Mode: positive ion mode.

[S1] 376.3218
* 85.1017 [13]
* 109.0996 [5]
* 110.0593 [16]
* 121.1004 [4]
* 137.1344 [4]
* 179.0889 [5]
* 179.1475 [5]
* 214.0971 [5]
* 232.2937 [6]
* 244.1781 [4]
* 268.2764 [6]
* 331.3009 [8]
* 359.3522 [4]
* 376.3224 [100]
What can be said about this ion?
Ion formula probably C24H42NO2+. tR 8.4 min.

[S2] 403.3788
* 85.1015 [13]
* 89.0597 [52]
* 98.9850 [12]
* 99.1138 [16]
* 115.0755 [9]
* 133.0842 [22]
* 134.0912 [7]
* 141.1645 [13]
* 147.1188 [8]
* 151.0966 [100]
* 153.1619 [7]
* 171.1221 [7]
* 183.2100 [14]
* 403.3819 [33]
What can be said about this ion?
Likely formula C24H50O4 ([M+H]+, ion C24H51O4+). Likely class: Organooxygen compounds. tR 8.6 min.
Possible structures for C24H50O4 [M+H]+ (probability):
- 2-[2-(2-octadecoxyethoxy)ethoxy]ethanol, CCCCCCCCCCCCCCCCCCOCCOCCOCCO: 0.43
- something else: 0.57
Fragment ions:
- 85.1015: C6H13+
- 115.0755: C6H11O2+
- 141.1645: C10H21+
- 151.0966: C6H15O4+
- 183.2100: C13H27+
- 403.3819: C24H51O4+ (precursor)

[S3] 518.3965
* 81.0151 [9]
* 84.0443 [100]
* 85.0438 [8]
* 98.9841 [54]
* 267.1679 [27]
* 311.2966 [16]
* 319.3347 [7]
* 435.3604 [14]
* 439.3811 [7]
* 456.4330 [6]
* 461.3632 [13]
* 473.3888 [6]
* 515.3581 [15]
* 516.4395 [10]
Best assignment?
Ion formula probably C33H53NNaO2+. This ion alone may not settle the call. tR 8.7 min.
Fragment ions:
- 84.0443: C4H6NO+
- 435.3604: C29H48NaO+ loss of C4H5NO
- 461.3632: C30H48NNaO+•

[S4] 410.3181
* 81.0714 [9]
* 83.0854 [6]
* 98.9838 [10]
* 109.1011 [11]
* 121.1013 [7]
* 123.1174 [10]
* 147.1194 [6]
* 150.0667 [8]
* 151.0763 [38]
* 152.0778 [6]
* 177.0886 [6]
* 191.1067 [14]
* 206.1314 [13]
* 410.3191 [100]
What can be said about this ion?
Small ions: 121.1013 C9H13+, 109.1011 C8H13+, 83.0854 C6H11+. No formula scored well. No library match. tR 8.4 min.

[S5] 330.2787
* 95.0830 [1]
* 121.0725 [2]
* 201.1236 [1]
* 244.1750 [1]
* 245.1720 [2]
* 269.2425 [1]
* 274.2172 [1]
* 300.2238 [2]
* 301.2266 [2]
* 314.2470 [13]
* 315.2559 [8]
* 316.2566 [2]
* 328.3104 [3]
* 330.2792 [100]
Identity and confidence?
Formula candidates: C22H36NO+ (31% of fragment height). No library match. tR 8.5 min.

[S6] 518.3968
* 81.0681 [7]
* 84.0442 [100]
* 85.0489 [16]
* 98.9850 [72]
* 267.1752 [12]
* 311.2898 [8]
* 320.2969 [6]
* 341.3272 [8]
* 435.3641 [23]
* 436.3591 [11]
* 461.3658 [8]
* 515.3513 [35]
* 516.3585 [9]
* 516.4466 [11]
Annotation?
Ion formula probably C33H53NNaO2+. This ion alone may not settle the call. tR 8.7 min.
Fragment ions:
- 84.0442: C4H6NO+
- 267.1752: C19H23O+

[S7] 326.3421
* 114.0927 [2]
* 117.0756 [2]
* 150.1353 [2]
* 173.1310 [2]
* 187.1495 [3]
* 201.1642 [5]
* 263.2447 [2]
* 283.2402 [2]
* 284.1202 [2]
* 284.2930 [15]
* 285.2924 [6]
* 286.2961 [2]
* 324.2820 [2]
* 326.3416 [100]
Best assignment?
Ion formula probably C21H44NO+. A better scan would help confirm this. tR 8.4 min.

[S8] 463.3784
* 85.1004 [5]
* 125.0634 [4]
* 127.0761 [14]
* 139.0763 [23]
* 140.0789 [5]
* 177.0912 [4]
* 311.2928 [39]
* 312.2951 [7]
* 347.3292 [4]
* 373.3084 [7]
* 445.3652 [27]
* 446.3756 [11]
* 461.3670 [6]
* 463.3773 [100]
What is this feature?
Ion formula probably C29H51O4+. tR 8.5 min.

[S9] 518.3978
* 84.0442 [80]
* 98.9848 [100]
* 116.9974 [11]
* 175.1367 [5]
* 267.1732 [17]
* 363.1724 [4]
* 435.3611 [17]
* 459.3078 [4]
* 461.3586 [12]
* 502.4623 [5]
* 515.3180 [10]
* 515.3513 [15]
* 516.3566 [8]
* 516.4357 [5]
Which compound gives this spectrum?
Ion formula probably C33H53NNaO2+. This ion alone may not settle the call. tR 8.8 min.
Fragment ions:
- 84.0442: C4H6NO+
- 435.3611: C31H47O+ loss of C2H6NNaO

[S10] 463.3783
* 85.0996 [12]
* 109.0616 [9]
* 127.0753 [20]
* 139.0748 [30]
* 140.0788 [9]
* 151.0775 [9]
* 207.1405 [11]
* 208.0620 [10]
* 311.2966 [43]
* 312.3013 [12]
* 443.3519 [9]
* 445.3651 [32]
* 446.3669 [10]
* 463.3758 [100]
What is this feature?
Ion formula probably C29H51O4+. tR 8.4 min.

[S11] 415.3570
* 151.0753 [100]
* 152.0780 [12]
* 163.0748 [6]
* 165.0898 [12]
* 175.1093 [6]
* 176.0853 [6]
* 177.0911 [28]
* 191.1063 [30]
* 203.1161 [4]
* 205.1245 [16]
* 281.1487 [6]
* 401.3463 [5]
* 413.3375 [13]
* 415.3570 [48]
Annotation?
Ion formula probably C28H47O2+. A better scan would help confirm this. tR 8.8 min.
Possible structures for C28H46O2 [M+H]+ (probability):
- CC(=CCCC(C)CCCC1(C)CCc2cc(O)c(C)c(C)c2O1)CCCC(C)C: 0.09
- CC(C)=CCCC(C)CCCC(C)CCCC1(C)CCc2cc(O)c(C)c(C)c2O1: 0.09
- CC(=CCCC1(C)CCc2cc(O)c(C)c(C)c2O1)CCCC(C)CCCC(C)C: 0.07
- CC(=CCCC(C)CCCC1(C)CCc2c(C)c(O)cc(C)c2O1)CCCC(C)C: 0.06
- CC(C)=CCCC(C)CCCC(C)CCCC1(C)CCc2c(C)c(O)cc(C)c2O1: 0.05
- something else: 0.64
Fragment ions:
- 151.0753: C9H11O2+
- 163.0748: C10H11O2+
- 177.0911: C11H13O2+
- 191.1063: C12H15O2+
- 415.3570: C28H47O2+ (precursor)

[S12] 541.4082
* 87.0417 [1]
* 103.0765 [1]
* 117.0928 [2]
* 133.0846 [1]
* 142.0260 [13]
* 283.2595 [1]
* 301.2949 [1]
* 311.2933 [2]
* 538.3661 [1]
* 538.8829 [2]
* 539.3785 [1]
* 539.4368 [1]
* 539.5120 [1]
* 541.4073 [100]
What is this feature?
Ion formula probably C29H58NaO7+. This ion alone may not settle the call. tR 8.5 min.
Fragment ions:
- 142.0260: C6H6O4+•
- 541.4073: C29H58NaO7+ (precursor)

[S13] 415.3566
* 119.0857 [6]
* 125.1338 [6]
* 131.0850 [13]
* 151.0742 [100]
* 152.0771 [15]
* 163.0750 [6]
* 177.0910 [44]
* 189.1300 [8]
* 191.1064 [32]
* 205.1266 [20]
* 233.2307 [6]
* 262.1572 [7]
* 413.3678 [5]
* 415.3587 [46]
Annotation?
Ion formula probably C28H47O2+. A better scan would help confirm this. tR 8.8 min.

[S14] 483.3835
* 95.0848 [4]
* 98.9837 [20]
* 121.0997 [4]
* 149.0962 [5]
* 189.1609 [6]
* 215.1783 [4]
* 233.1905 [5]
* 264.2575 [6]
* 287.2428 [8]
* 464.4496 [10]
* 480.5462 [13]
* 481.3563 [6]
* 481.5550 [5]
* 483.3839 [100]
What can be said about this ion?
Ion formula probably C32H51O3+. tR 8.8 min.

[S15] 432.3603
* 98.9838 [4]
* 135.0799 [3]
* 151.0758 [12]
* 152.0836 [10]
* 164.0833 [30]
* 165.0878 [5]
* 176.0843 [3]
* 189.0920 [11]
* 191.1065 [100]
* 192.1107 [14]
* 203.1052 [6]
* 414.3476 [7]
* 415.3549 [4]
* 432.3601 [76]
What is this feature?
Small ions: 151.0758 C9H11O2+. Formula candidates: C24H51NO3P+ (49% of fragment height). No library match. tR 8.4 min.

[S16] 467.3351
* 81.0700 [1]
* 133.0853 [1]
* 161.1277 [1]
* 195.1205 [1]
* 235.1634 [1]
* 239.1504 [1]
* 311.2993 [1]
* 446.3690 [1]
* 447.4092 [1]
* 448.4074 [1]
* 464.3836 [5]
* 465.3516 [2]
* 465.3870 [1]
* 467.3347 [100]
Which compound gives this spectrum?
Ion formula probably C25H48NaO6+. This ion alone may not settle the call. tR 8.5 min.

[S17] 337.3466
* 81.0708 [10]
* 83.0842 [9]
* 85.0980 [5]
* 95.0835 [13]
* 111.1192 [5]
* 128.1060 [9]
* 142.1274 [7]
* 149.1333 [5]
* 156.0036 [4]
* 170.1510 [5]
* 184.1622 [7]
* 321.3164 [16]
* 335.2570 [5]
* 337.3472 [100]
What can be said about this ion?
Ion formula probably C23H45O+. tR 8.7 min.

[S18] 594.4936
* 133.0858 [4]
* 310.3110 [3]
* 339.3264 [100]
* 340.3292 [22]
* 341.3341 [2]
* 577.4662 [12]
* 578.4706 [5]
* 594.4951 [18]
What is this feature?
Likely formula C32H64O8 ([M+NH4]+, ion C32H68NO8+). Much of the strong signal is not assigned to this ion. tR 8.6 min.

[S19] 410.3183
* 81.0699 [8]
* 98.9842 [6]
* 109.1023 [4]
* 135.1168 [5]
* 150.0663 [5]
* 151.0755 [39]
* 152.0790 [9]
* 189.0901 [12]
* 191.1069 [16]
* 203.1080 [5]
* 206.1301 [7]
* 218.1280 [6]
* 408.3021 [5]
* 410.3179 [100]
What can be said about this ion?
Small ions: 151.0755 C9H11O2+, 135.1168 C10H15+, 81.0699 C6H9+. No formula scored well. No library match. tR 8.5 min.

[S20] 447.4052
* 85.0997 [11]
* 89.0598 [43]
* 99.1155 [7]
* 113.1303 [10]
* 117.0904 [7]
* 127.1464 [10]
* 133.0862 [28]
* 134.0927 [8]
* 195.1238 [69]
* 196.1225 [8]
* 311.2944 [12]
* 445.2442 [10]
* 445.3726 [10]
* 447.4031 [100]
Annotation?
Ion formula probably C26H55O5+. A better scan would help confirm this. tR 8.5 min.

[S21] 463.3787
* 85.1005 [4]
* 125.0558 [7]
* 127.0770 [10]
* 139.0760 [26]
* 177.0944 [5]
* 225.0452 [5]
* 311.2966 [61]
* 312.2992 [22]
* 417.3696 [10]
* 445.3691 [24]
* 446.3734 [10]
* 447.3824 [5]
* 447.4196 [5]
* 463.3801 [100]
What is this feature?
Ion formula probably C29H51O4+. tR 8.5 min.

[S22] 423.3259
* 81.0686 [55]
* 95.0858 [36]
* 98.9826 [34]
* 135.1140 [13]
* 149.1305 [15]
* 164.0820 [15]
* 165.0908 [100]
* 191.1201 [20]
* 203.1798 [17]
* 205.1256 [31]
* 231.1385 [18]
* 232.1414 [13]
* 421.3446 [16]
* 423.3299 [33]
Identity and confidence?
Composition C29H43O2+; not identified further. tR 8.7 min.

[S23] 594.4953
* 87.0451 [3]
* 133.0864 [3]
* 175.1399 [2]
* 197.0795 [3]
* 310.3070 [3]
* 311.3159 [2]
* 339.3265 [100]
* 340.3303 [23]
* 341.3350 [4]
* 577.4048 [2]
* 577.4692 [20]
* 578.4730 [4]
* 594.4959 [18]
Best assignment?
Likely formula C32H64O8 ([M+NH4]+, ion C32H68NO8+). Much of the strong signal is not assigned to this ion. tR 8.6 min.

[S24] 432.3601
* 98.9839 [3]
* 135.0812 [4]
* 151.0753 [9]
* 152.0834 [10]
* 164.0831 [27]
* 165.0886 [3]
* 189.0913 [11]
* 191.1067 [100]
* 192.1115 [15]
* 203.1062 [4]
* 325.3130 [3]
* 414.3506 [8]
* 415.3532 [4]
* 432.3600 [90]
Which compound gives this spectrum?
Small ions: 151.0753 C9H11O2+. Formula candidates: C24H51NO3P+ (68% of fragment height). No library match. tR 8.4 min.

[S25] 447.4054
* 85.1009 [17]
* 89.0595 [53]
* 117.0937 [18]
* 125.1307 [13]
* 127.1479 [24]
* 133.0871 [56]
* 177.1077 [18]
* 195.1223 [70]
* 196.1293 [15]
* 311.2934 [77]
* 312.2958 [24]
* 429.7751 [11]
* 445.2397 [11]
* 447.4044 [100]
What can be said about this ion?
Composition C26H55O5+; not identified further. A better scan would help confirm this. tR 8.5 min.

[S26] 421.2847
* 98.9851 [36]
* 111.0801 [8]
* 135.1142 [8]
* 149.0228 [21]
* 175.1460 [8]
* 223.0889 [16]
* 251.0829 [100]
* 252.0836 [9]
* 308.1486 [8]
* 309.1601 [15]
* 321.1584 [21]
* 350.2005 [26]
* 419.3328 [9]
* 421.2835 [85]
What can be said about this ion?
Likely formula C27H36N2O2 ([M+H]+, ion C27H37N2O2+). tR 8.8 min.

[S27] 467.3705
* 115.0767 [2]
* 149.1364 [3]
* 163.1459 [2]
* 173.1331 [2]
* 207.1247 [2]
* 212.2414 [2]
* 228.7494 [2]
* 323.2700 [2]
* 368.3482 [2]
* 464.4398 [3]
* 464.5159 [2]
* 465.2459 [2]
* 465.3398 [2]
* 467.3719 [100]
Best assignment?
Ion formula probably C26H52NaO5+. This ion alone may not settle the call. tR 8.7 min.

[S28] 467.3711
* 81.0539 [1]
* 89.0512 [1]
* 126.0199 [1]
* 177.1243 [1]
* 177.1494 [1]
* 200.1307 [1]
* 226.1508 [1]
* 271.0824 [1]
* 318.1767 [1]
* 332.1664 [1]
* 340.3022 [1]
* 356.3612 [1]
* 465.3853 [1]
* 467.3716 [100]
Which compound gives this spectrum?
Ion formula probably C26H52NaO5+. This ion alone may not settle the call. tR 8.7 min.

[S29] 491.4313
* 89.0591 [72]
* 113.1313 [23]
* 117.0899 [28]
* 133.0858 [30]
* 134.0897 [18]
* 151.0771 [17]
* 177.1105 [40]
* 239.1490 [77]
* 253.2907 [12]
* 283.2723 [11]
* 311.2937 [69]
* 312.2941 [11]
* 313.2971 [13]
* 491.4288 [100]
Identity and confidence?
Likely formula C28H58O6 ([M+H]+, ion C28H59O6+). tR 8.5 min.

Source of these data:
Organism: Homo sapiens
Mass spectrometer: maXis impact HD
Study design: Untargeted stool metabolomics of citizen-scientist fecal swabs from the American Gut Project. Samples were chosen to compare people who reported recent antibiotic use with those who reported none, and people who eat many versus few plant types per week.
Extract: 90% ethanol-water
Method: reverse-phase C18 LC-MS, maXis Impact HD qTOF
Material: stool (fecal swab)
Dataset: American Gut Phase 1 - Metabolomics
